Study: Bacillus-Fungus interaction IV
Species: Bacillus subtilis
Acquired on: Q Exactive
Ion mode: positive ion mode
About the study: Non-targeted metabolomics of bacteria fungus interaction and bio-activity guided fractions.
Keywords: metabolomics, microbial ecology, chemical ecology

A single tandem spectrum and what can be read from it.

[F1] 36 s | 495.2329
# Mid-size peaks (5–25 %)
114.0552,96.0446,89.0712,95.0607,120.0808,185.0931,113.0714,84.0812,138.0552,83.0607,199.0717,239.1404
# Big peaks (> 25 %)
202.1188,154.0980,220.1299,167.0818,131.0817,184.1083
By mass alone: 120.0808 C8H10N+, 114.0552 C5H8NO2+, 113.0714 C5H9N2O+, 95.0607 C5H7N2+, 89.0712 C3H9N2O+, 84.0812 C5H10N+, 83.0607 C4H7N2+. No formula scored well. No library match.
